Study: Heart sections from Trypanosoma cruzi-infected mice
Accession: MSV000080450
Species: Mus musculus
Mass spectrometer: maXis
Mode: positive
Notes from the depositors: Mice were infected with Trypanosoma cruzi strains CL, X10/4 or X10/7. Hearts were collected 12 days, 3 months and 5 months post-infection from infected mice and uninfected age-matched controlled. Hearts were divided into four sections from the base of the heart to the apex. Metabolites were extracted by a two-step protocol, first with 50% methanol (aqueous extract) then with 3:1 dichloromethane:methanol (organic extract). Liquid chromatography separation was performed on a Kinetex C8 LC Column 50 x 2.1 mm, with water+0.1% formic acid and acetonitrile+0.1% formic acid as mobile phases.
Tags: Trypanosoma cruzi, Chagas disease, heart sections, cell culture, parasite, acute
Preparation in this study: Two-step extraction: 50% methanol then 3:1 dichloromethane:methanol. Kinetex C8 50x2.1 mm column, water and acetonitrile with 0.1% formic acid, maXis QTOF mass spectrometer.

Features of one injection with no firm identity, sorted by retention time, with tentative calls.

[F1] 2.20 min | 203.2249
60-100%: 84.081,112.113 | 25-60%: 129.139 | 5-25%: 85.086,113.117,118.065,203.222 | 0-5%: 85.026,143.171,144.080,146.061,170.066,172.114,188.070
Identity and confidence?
Ion formula C10H27N4+; adduct and structure open. A better scan would help confirm this.
Annotated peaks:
- 203.222 C10H27N4+ precursor
- 129.139 C7H17N2+
- 84.081 C5H10N+

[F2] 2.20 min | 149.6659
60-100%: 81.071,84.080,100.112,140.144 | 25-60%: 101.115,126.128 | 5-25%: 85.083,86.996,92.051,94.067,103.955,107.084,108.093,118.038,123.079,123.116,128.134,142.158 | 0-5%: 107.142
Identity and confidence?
No annotation.

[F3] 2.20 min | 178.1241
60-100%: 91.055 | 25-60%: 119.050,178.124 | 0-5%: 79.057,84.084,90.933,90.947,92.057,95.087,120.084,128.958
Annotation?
Ion formula C11H16NO+; adduct and structure open. A better scan would help confirm this.
Candidates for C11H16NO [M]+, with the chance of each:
- (2-formylphenyl)methyl-trimethylazanium, C[N+](C)(C)Cc1ccccc1C=O: 0.18
- trimethyl(phenacyl)azanium, C[N+](C)(C)CC(=O)c1ccccc1: 0.16
- trimethyl-(4-methylbenzoyl)azanium, Cc1ccc(C(=O)[N+](C)(C)C)cc1: 0.10
- other: 0.56
Annotated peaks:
- 178.124 C11H16NO+ precursor
- 119.050 C8H7O+
- 91.055 C7H7+

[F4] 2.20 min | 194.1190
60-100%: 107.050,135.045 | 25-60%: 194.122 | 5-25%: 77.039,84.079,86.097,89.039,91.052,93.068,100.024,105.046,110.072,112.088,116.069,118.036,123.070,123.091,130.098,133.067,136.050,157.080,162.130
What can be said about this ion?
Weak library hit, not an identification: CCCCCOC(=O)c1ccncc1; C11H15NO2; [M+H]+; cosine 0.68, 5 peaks. Ranked ion formulas (unconfirmed): C11H16NO2+, score 0.39. Precursor loses C3H9N to 135.045. Fragments with one fitting formula: 89.039 C7H5+, 86.097 C5H12N+.

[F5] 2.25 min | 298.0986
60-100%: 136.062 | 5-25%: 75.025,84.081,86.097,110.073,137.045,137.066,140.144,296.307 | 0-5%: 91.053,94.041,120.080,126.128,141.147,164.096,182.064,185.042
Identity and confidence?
[M+H]+ of C11H15N5O3S; a weak lead is 5'-methylthioadenosine, CSCC1OC(n2cnc3c(N)ncnc32)C(O)C1O or something close to it.
Candidates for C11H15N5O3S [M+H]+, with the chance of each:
- 5'-methylthioadenosine, CSCC1OC(n2cnc3c(N)ncnc32)C(O)C1O: 0.36
- CSC1C(O)C(CO)OC1n1cnc2c(N)ncnc21: 0.05
- CSC1C(CO)OC(n2cnc3c(N)ncnc32)C1O: 0.03
- other: 0.56
Annotated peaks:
- 182.064 C9H12NOS+
- 137.045 C5H5N4O+
- 136.062 C5H6N5+
- 126.128 C8H16N+
- 120.080 C8H10N+
- 94.041 C4H4N3+
- 86.097 C5H12N+
- 84.081 C5H10N+
- 75.025 C3H7S+

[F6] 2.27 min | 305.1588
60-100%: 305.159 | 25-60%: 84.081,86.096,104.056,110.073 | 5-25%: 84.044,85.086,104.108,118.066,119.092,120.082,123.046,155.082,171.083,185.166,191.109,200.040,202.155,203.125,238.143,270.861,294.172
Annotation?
Fragments with one fitting formula: 104.108 C5H14NO+, 86.096 C5H12N+, 84.081 C5H10N+.

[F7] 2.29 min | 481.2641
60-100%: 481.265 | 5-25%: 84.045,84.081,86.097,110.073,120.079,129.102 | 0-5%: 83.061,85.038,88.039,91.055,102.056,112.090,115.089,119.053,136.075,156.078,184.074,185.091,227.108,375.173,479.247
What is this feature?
Fragments with one fitting formula: 102.056 C4H8NO2+, 88.039 C3H6NO2+, 86.097 C5H12N+, 85.038 C3H5N2O+, 84.081 C5H10N+.

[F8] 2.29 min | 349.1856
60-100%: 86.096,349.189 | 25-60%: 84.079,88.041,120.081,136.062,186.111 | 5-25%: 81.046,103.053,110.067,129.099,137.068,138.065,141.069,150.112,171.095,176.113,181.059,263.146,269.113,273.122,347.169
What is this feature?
Fragments with one fitting formula: 150.112 C6H16NO3+, 88.041 C3H6NO2+, 86.096 C5H12N+, 81.046 C4H5N2+.

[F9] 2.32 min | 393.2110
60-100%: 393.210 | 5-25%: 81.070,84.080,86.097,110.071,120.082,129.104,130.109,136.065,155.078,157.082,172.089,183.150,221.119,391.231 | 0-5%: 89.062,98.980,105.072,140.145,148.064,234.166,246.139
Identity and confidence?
Fragments with one fitting formula: 140.145 C9H18N+, 89.062 C4H9O2+, 86.097 C5H12N+, 84.080 C5H10N+.

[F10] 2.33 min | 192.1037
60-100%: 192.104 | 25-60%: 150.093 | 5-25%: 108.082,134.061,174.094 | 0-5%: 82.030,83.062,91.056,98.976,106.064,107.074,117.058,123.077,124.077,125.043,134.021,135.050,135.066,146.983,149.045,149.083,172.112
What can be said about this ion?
Ion formula probably C11H14NO2+.
Annotated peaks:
- 192.104 C11H14NO2+ precursor
- 150.093 C9H12NO+
- 134.061 C8H8NO+
- 124.077 C7H10NO+
- 108.082 C7H10N+
- 106.064 C7H8N+
- 91.056 C7H7+
- 82.030 C4H4NO+

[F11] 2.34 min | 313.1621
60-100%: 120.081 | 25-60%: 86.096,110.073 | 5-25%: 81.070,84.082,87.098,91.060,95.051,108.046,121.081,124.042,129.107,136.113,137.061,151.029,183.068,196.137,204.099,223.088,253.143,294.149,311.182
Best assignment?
Precursor loses C2H4O2 to 253.143. Fragments with one fitting formula: 86.096 C5H12N+, 84.082 C5H10N+.

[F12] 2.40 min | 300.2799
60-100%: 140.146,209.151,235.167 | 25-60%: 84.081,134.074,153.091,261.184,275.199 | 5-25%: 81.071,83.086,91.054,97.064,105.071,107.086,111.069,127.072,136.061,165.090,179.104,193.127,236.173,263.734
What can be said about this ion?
Fragments with one fitting formula: 84.081 C5H10N+, 83.086 C6H11+, 81.071 C6H9+.

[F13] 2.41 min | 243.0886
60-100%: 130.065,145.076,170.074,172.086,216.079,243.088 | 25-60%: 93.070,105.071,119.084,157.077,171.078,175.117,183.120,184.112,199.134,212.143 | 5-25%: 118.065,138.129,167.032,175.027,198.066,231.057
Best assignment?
Ion C12H11N4O2+, likely [M+H]+ of C12H10N4O2; structure open.

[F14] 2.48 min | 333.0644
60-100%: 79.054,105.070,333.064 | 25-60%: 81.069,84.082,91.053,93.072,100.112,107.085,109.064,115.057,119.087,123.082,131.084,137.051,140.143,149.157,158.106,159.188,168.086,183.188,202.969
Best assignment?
Likely Sulfadimethoxine, COc1cc(NS(=O)(=O)c2ccc(N)cc2)nc(OC)n1 (C12H14N4O4S, [M+Na]+). Another ion of the same compound would help confirm this.
Annotated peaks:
- 333.064 C12H14N4NaO4S+ precursor
- 123.082 C8H11O+
- 119.087 C9H11+
- 115.057 C6H11S+
- 105.070 C8H9+
- 84.082 C5H10N+
- 79.054 C6H7+

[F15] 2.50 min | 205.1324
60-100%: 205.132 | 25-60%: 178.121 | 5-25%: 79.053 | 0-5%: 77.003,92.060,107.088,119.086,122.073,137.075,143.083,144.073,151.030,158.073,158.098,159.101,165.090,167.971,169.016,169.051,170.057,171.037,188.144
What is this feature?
Ion formula probably C12H17N2O+. A better scan would help confirm this.
